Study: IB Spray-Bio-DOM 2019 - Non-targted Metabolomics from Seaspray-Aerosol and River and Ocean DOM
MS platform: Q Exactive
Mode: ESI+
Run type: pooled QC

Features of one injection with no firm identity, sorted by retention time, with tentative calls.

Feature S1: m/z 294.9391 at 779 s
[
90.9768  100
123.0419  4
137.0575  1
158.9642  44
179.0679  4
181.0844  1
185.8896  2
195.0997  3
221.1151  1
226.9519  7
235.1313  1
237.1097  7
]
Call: Likely inorganic or metal-containing ion. (p = 0.80)

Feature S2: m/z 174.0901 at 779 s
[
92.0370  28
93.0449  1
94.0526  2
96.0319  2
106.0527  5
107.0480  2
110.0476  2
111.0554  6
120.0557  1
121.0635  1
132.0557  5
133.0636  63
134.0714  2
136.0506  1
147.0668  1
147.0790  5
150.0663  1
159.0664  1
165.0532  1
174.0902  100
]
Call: No confident match or formula.

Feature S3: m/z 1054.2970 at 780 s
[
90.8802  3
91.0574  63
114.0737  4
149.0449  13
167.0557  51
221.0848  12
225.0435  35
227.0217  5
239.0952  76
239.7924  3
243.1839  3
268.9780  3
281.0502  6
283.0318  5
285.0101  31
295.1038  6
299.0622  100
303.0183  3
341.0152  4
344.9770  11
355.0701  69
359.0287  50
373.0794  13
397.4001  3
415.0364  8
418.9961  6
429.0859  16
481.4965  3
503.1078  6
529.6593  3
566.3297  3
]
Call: Likely siloxane background ion. (p = 0.95)

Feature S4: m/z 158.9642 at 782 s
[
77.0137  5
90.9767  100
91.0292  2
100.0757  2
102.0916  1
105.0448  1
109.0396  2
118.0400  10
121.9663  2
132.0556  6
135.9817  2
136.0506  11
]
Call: No confident match or formula.

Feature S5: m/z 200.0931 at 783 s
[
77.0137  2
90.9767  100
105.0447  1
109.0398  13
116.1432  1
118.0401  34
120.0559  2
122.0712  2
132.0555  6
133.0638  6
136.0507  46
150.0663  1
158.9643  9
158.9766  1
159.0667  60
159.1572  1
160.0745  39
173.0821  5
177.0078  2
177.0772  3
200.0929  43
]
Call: Fragment formulas: 173.0821 C9H9N4+, 159.0667 C8H7N4+, 132.0555 C7H6N3+, 118.0401 C6H4N3+. The ion is C10H10N5+.

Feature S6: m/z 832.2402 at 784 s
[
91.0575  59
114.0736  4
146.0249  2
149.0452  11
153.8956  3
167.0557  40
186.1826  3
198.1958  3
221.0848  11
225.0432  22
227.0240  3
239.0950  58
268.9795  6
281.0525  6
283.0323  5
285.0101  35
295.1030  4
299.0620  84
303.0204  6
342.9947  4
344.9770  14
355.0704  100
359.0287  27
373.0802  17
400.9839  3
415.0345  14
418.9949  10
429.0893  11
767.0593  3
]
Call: Likely siloxane background ion. (p = 0.95)

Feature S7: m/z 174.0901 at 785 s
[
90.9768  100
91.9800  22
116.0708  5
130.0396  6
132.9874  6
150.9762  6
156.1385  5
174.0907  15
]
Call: Unknown.

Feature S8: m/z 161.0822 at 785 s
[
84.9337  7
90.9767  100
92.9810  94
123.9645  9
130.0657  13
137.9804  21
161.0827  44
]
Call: Ion formula probably C8H9N4+.

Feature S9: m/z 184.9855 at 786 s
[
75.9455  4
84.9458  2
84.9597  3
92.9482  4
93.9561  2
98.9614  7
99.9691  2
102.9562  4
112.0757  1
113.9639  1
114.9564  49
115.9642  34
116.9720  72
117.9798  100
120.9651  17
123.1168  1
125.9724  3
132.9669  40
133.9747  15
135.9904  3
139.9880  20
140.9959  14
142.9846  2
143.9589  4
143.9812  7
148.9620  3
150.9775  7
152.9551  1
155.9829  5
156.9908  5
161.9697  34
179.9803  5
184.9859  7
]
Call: Likely inorganic or metal-containing ion. (p = 0.80)

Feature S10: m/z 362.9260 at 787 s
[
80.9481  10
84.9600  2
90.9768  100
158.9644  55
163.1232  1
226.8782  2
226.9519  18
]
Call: Reads as salt cluster ion (C5H5O10Na6+). (p = 0.94)

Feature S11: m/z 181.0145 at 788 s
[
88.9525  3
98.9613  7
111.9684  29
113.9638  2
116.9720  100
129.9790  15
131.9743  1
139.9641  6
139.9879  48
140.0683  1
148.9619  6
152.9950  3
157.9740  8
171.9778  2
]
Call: Likely inorganic or metal-containing ion. (p = 0.80)

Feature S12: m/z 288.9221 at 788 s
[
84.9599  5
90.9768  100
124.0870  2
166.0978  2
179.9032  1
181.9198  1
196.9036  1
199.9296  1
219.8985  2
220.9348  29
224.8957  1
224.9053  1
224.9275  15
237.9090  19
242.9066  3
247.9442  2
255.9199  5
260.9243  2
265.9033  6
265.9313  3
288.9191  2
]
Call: Likely inorganic or metal-containing ion. (p = 0.80)

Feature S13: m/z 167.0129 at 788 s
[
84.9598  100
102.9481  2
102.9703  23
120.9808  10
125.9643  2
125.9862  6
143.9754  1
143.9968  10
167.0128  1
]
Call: Likely inorganic or metal-containing ion. (p = 0.80)

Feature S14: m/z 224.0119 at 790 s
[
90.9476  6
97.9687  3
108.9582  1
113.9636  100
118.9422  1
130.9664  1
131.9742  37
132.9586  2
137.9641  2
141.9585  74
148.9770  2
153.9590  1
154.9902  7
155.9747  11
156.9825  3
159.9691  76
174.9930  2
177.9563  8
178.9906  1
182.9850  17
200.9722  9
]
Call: Likely inorganic or metal-containing ion. (p = 0.80)

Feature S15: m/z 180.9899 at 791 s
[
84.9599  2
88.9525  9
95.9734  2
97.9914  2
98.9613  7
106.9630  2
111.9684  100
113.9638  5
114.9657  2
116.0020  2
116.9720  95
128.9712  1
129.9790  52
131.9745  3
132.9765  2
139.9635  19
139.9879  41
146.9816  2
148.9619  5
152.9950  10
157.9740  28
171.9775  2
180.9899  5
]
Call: Likely inorganic or metal-containing ion. (p = 0.80)

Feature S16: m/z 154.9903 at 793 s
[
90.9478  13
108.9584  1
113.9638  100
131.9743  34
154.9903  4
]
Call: Likely inorganic or metal-containing ion. (p = 0.80)
